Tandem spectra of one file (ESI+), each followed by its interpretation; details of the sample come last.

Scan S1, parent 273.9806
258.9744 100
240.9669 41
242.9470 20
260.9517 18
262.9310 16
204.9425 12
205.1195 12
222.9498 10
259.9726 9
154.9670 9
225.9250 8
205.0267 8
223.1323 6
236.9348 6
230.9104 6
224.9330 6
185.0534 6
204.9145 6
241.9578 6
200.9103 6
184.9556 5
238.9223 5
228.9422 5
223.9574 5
Likely inorganic or metal-containing ion. Retention time: 90 s.

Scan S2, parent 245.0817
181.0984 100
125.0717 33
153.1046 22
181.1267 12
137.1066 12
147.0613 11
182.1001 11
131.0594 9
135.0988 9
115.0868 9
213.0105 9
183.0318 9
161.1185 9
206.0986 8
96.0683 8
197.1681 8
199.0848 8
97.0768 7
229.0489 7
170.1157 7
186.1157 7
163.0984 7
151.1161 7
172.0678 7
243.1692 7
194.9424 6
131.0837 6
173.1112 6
Small ions: 115.0868 C5H11N2O+, 97.0768 C5H9N2+. No formula scored well. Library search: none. Retention time: 467 s.

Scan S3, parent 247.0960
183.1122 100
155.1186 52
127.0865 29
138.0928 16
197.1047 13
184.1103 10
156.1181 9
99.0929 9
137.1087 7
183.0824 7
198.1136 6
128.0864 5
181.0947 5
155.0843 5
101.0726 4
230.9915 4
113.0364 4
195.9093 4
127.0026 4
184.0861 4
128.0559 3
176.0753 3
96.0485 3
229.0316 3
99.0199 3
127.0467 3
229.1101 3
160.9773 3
Small ions: 137.1087 C8H13N2+, 99.0929 C5H11N2+. No formula scored well. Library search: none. Retention time: 477 s.

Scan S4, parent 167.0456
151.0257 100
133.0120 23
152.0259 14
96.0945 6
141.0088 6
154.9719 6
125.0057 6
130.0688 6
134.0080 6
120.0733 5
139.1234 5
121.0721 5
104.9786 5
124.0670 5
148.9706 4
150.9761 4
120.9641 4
Candidate ion formulas, none certain: C7H7N2O3+, score 0.13. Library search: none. Retention time: 543 s.

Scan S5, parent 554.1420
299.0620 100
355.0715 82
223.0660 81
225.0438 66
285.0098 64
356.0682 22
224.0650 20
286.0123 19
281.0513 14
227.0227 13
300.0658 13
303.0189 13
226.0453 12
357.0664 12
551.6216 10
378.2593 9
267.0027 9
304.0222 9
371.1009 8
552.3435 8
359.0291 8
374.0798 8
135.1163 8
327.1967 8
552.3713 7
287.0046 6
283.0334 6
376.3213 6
No formula scored well. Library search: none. Retention time: 724 s.

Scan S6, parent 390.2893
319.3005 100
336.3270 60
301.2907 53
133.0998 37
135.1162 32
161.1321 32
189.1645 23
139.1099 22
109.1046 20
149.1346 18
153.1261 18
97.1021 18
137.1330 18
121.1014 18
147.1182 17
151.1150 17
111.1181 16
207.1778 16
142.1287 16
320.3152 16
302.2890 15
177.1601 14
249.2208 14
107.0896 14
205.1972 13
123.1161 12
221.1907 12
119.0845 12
Small ions: 137.1330 C10H17+, 111.1181 C8H15+, 97.1021 C7H13+. No formula scored well. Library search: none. Retention time: 739 s.

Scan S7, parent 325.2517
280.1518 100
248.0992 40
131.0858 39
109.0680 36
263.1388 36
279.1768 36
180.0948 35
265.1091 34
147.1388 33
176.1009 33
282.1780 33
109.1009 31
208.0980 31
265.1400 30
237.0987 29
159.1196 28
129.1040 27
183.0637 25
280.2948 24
Small ions: 147.1388 C8H19O2+, 129.1040 C6H13N2O+. No formula scored well. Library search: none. Retention time: 756 s.

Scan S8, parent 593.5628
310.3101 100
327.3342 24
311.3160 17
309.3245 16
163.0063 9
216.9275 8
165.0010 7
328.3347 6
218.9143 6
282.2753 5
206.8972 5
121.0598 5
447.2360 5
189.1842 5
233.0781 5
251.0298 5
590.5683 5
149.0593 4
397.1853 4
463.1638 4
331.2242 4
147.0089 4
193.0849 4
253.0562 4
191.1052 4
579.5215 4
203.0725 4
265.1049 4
Candidate ion formulas, none certain: C37H73N2O3+, score 0.56. The first would be C37H72N2O3 as [M+H]+. If C37H73N2O3+: main product ions: 327.3342 C20H43N2O+, 310.3101 C20H40NO+, 309.3245 C20H41N2+, 193.0849 C11H13O3+, 191.1052 C12H15O2+, 189.1842 C11H25O2+, 149.0593 C9H9O2+, 121.0598 C3H9N2O3+. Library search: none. Retention time: 843 s.

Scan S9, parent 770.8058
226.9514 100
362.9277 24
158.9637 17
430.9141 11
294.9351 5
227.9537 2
Probably not a sample metabolite as such: salt cluster ion, C9H11O22PNa10K+. Retention time: 854 s.

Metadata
Source given for the study: Colostethus panamansis
Acquired on: maXis
Run details: medium: R2A broth; setting: ventral skin; extract: ethyl acetate
Data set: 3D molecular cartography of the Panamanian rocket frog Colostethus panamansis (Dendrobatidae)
Tags: Colostethus panamansis, 3D molecular cartography, skin-associated bacteria
